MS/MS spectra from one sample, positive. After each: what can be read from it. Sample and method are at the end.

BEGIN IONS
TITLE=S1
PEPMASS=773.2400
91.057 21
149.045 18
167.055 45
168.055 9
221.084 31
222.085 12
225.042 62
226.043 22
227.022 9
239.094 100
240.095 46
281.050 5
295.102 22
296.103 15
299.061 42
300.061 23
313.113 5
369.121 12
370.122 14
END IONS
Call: By mass alone: 168.055 C10H6N3+, 149.045 C5H9O5+. Elutes at 12.6 min.

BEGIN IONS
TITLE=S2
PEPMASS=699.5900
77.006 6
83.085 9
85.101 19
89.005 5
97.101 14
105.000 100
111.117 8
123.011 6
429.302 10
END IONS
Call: By mass alone: 111.117 C8H15+, 97.101 C7H13+, 85.101 C6H13+, 83.085 C6H11+. Elutes at 11.3 min.

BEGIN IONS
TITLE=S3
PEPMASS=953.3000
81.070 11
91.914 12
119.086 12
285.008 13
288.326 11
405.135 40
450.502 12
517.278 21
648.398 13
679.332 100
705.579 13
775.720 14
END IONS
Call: By mass alone: 119.086 C9H11+, 81.070 C6H9+. Elutes at 11.2 min.

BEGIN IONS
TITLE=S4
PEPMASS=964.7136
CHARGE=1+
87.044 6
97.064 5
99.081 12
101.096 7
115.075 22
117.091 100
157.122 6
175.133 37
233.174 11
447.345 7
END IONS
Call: [M+NH4]+ of C48H98O17; best candidate, uncertain: CC(O)COC(C)COC(C)COC(C)COC(C)COC(C)COC(C)COC(C)COC(C)COC(C)COC(C)COC(C)COC(C)COC(C)COC(C)COC(C)CO. (p = 0.70). Elutes at 10.7 min.
Fragment ions: 87.044 = C4H7O2+ | 97.064 = C6H9O+ | 99.081 = C6H11O+ | 101.096 = C6H13O+ | 115.075 = C6H11O2+ | 117.091 = C6H13O2+ | 157.122 = C9H17O2+ | 175.133 = C9H19O3+ | 233.174 = C12H25O4+ | 447.345 = C28H47O4+
Structure candidates for C48H98O17 [M+NH4]+, most likely first: CC(O)COC(C)COC(C)COC(C)COC(C)COC(C)COC(C)COC(C)COC(C)COC(C)COC(C)COC(C)COC(C)COC(C)COC(C)COC(C)CO: 70% | OCCCOCCCOCCCOCCCOCCCOCCCOCCCOCCCOCCCOCCCOCCCOCCCOCCCOCCCOCCCOCCCO: 9% | not listed: 21%

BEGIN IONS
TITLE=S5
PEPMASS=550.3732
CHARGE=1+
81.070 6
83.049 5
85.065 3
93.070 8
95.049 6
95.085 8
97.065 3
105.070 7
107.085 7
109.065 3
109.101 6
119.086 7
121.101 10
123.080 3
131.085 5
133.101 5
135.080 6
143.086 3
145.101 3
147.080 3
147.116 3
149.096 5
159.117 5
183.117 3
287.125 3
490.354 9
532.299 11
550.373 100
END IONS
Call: By mass alone: 159.117 C12H15+, 149.096 C10H13O+, 147.116 C11H15+, 145.101 C11H13+, 143.086 C11H11+, 135.080 C9H11O+, 131.085 C10H11+, 123.080 C8H11O+, 121.101 C9H13+, 119.086 C9H11+, 109.101 C8H13+, 109.065 C7H9O+, 107.085 C8H11+, 105.070 C8H9+, 97.065 C6H9O+, 95.085 C7H11+, 95.049 C6H7O+, 93.070 C7H9+, 85.065 C5H9O+, 83.049 C5H7O+, 81.070 C6H9+. Elutes at 9.7 min.

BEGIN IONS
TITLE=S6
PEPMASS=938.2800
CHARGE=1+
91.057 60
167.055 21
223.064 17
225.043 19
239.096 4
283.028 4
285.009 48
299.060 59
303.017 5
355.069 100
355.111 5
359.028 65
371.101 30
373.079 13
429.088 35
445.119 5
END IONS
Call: Likely siloxane background ion. (p = 0.95). Elutes at 11.2 min.

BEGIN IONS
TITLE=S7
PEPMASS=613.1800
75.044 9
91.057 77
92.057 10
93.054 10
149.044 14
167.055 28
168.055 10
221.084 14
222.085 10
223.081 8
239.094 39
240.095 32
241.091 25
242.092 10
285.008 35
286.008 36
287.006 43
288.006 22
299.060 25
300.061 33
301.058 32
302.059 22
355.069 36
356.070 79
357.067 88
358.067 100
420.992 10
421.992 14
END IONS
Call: By mass alone: 168.055 C10H6N3+, 149.044 C5H9O5+, 93.054 C3H9O3+, 75.044 C3H7O2+. Elutes at 12.0 min.

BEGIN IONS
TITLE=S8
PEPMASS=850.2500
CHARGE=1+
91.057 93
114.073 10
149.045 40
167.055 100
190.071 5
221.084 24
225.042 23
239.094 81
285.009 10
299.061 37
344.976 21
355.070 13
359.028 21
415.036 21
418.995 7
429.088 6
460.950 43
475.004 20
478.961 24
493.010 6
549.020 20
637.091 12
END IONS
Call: Likely siloxane background ion. (p = 0.95). Elutes at 12.1 min.

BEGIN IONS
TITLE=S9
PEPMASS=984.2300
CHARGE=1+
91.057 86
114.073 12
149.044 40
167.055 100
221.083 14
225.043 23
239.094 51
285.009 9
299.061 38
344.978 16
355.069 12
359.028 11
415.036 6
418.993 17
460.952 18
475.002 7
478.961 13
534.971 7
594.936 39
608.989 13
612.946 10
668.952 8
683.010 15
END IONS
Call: Likely siloxane background ion. (p = 0.95). Elutes at 11.9 min.

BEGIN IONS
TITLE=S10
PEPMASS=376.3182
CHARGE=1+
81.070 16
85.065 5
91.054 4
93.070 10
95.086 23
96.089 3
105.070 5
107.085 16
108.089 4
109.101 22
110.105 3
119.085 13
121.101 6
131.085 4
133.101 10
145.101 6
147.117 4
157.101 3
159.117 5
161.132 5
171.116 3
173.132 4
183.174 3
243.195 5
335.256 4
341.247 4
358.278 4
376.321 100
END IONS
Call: By mass alone: 173.132 C13H17+, 171.116 C13H15+, 161.132 C12H17+, 159.117 C12H15+, 157.101 C12H13+, 147.117 C11H15+, 145.101 C11H13+, 131.085 C10H11+, 121.101 C9H13+, 119.085 C9H11+, 109.101 C8H13+, 107.085 C8H11+, 105.070 C8H9+, 95.086 C7H11+, 93.070 C7H9+, 91.054 C7H7+, 85.065 C5H9O+, 81.070 C6H9+. Possible markers: 91.054 (benzyl or tropylium). Elutes at 10.9 min.

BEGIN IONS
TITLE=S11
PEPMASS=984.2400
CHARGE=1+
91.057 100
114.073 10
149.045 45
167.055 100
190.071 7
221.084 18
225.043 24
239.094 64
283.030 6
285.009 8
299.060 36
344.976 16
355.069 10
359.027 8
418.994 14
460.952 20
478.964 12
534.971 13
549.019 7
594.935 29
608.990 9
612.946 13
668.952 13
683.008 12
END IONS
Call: Likely siloxane background ion. (p = 0.95). Elutes at 12.8 min.

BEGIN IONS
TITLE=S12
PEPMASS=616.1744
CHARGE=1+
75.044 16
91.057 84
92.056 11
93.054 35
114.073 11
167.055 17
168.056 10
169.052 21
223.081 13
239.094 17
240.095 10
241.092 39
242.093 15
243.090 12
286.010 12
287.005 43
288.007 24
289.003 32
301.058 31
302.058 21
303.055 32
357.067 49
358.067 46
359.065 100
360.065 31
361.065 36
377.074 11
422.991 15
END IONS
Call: By mass alone: 93.054 C3H9O3+, 75.044 C3H7O2+. Elutes at 12.0 min.

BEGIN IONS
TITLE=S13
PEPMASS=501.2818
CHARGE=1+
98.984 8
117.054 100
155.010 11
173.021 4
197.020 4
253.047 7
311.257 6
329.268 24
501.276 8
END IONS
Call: Tentatively the lipid LPG 16:0;O (C22H45O10P, [M+H]+). (p = 0.70). Elutes at 9.7 min.
Fragment ions: 98.984 = H4O4P+ | 117.054 = C5H9O3+ | 155.010 = C3H8O5P+ | 173.021 = C3H10O6P+ | 197.020 = C5H10O6P+ | 253.047 = C8H14O7P+ | 311.257 = C19H35O3+ | 329.268 = C19H37O4+ | 501.276 = precursor

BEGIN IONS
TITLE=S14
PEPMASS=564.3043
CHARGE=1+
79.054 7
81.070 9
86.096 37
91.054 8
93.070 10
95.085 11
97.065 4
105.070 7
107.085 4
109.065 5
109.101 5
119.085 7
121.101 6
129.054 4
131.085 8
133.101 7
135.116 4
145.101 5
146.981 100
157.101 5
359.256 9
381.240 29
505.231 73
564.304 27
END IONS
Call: Likely the lipid LPC 20:5 (C28H48NO7P, [M+Na]+). (p = 0.79). Elutes at 9.7 min.
Fragment ions: 79.054 = C6H7+ | 81.070 = C6H9+ | 86.096 = C5H12N+ | 91.054 = C7H7+ | 93.070 = C7H9+ | 95.085 = C7H11+ | 97.065 = C6H9O+ | 105.070 = C8H9+ | 107.085 = C8H11+ | 109.065 = C7H9O+ | 109.101 = C8H13+ | 119.085 = C9H11+ | 121.101 = C9H13+ | 129.054 = C6H9O3+ | 131.085 = C10H11+ | 135.116 = C10H15+ | 145.101 = C11H13+ | 146.981 = C2H5NaO4P+ | 157.101 = C12H13+ | 505.231 = C25H39NaO7P+ | 564.304 = precursor

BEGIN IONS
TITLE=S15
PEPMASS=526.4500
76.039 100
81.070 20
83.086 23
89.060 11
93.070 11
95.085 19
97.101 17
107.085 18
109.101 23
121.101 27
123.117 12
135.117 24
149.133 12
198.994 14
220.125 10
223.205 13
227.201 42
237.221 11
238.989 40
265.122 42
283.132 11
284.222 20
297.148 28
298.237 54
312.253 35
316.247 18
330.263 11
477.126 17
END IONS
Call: By mass alone: 149.133 C11H17+, 135.117 C10H15+, 123.117 C9H15+, 121.101 C9H13+, 109.101 C8H13+, 107.085 C8H11+, 97.101 C7H13+, 95.085 C7H11+, 93.070 C7H9+, 89.060 C4H9O2+, 83.086 C6H11+, 81.070 C6H9+, 76.039 C2H6NO2+. Elutes at 11.1 min.

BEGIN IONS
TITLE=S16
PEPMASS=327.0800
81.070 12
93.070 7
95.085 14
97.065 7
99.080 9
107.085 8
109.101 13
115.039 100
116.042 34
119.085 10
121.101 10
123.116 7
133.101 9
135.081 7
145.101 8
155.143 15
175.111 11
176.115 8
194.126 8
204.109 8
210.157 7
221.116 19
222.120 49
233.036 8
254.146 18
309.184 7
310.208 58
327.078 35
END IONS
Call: By mass alone: 145.101 C11H13+, 135.081 C9H11O+, 123.116 C9H15+, 121.101 C9H13+, 119.085 C9H11+, 115.039 C5H7O3+, 109.101 C8H13+, 107.085 C8H11+, 99.080 C6H11O+, 97.065 C6H9O+, 95.085 C7H11+, 93.070 C7H9+, 81.070 C6H9+. Elutes at 10.2 min.

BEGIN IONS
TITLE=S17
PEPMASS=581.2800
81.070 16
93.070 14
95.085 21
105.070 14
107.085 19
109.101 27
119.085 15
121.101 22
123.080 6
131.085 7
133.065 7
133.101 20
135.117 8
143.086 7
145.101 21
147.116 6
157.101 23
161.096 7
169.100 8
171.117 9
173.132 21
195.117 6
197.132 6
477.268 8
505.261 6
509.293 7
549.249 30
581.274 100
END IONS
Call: By mass alone: 173.132 C13H17+, 171.117 C13H15+, 169.100 C13H13+, 157.101 C12H13+, 147.116 C11H15+, 145.101 C11H13+, 143.086 C11H11+, 135.117 C10H15+, 131.085 C10H11+, 123.080 C8H11O+, 121.101 C9H13+, 119.085 C9H11+, 109.101 C8H13+, 107.085 C8H11+, 105.070 C8H9+, 95.085 C7H11+, 93.070 C7H9+, 81.070 C6H9+. Elutes at 11.6 min.

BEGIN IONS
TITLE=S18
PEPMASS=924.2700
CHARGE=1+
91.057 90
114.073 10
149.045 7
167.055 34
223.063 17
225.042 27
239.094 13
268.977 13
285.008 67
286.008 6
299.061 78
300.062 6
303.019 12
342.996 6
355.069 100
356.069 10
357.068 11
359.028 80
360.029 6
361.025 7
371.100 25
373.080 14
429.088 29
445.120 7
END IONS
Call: Likely siloxane background ion. (p = 0.95). Elutes at 12.2 min.

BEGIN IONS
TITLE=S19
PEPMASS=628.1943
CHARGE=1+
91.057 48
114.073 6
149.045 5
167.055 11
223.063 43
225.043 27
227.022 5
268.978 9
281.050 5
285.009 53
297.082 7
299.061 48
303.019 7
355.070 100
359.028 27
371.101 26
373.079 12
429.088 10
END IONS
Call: Likely siloxane background ion. (p = 0.95). Elutes at 11.5 min.

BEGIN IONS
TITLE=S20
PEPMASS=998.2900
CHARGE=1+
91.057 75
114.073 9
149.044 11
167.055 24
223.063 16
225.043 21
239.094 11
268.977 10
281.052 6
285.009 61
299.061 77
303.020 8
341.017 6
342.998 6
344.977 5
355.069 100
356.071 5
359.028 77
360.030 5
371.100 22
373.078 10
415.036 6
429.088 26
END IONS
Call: Likely siloxane background ion. (p = 0.95). Elutes at 11.4 min.
